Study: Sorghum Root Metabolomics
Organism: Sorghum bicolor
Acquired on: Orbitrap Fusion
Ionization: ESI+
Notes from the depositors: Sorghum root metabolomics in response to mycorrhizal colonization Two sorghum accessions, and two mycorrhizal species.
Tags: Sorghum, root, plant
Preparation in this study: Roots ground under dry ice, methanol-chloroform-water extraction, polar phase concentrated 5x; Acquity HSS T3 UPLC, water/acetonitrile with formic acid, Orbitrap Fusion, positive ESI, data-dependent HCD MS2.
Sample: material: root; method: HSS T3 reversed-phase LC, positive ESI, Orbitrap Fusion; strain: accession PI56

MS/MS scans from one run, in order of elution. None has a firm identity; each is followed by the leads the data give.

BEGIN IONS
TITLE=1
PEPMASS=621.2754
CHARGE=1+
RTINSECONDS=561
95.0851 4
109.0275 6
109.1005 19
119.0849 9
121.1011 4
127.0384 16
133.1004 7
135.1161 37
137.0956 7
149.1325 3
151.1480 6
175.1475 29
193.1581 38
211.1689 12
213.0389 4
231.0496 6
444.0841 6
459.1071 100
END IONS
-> Likely formula C28H44O15 ([M+H]+, ion C28H45O15+).
Peak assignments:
95.0851: C7H11+
109.0275: C6H5O2+
109.1005: C8H13+
119.0849: C9H11+
127.0384: C6H7O3+
133.1004: C10H13+
135.1161: C10H15+
137.0956: C9H13O+
151.1480: C11H19+
175.1475: C13H19+
193.1581: C13H21O+
211.1689: C13H23O2+
231.0496: C9H11O7+

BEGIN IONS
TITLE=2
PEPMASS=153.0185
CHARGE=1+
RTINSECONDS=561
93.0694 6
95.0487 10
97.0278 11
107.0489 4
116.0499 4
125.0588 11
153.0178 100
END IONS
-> Tentative composition C7H5O4+.

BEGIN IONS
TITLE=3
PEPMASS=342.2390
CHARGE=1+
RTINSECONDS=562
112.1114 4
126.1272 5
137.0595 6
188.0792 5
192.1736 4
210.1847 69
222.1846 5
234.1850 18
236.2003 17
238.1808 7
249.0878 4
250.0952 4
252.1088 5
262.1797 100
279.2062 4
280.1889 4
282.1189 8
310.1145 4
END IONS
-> Candidate ion formulas, none certain: C17H32N3O4+, score 0.54. The first would be C17H31N3O4 as [M+H]+. If C17H32N3O4+: assigned ions: 280.1889 C16H26NO3+, 279.2062 C16H27N2O2+, 262.1797 C16H24NO2+, 236.2003 C15H26NO+, 234.1850 C15H24NO+, 222.1846 C14H24NO+, 210.1847 C13H24NO+, 137.0595 C8H9O2+, 126.1272 C8H16N+, 112.1114 C7H14N+. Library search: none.

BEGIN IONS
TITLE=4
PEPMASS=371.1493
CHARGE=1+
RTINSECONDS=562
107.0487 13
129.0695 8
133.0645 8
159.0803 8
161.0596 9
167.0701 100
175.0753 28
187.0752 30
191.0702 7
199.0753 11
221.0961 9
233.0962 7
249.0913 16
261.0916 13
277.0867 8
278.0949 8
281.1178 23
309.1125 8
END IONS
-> Tentative composition C21H23O6+.
Peak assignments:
107.0487: C7H7O+
129.0695: C10H9+
133.0645: C9H9O+
159.0803: C11H11O+
161.0596: C10H9O2+
167.0701: C9H11O3+
175.0753: C11H11O2+
187.0752: C12H11O2+
191.0702: C11H11O3+
199.0753: C13H11O2+
221.0961: C16H13O+
233.0962: C17H13O+
Possible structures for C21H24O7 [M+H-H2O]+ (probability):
Simulanol, COc1cc(C2Oc3c(OC)cc(C=CCO)cc3C2CO)cc(OC)c1O: 0.20
not listed: 0.80

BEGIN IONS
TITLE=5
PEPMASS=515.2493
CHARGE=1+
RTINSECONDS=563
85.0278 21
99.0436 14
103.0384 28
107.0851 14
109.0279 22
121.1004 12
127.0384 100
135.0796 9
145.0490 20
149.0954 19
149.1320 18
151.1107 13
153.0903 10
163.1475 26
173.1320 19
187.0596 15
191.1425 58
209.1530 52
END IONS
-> Likely formula C25H38O11 ([M+H]+, ion C25H39O11+).
Peak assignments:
85.0278: C4H5O2+
99.0436: C5H7O2+
103.0384: C4H7O3+
107.0851: C8H11+
109.0279: C6H5O2+
121.1004: C9H13+
127.0384: C6H7O3+
135.0796: C9H11O+
145.0490: C6H9O4+
149.0954: C10H13O+
149.1320: C11H17+
151.1107: C10H15O+
153.0903: C9H13O2+
163.1475: C12H19+
173.1320: C13H17+
187.0596: C8H11O5+
191.1425: C13H19O+
209.1530: C13H21O2+
Possible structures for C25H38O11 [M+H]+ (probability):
CC1=CC(=O)CC(C)(C)C1C=CC(C)OC1OC(CO)C(O)C(OC(=O)CC(C)(O)CC(=O)O)C1O (in silico): 0.08
CC1=CC(=O)CC(C)(C)C1C=CC(C)OC1OC(COC(=O)CC(C)(O)CC(=O)O)C(O)C(O)C1O (in silico): 0.06
not listed: 0.86

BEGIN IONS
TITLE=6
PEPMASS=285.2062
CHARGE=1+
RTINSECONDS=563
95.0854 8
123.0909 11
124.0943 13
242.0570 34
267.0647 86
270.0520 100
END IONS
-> Small ions: 123.0909 C7H11N2+, 95.0854 C7H11+. Formula: undetermined. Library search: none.

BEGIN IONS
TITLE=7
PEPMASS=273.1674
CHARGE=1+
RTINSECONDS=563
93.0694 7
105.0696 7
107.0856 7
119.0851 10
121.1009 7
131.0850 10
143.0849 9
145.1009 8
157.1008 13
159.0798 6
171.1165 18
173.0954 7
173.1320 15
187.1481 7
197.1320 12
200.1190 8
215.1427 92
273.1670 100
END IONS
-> Small ions: 173.1320 C13H17+, 171.1165 C13H15+, 157.1008 C12H13+, 145.1009 C11H13+, 143.0849 C11H11+, 131.0850 C10H11+, 121.1009 C9H13+, 119.0851 C9H11+, 105.0696 C8H9+, 93.0694 C7H9+. Formula: undetermined. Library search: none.

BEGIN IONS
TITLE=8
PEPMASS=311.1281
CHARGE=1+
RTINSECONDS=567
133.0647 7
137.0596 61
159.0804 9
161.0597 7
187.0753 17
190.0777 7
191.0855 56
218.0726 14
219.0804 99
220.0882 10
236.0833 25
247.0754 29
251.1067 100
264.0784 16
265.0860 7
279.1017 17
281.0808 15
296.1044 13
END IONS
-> The ion is C19H19O4+.
Peak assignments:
133.0647: C9H9O+
137.0596: C8H9O2+
159.0804: C11H11O+
161.0597: C10H9O2+
187.0753: C12H11O2+
191.0855: C15H11+
218.0726: C16H10O+•
219.0804: C16H11O+ loss of C3H8O3
220.0882: C16H12O+•
236.0833: C16H12O2+•
247.0754: C17H11O2+ loss of C2H8O2
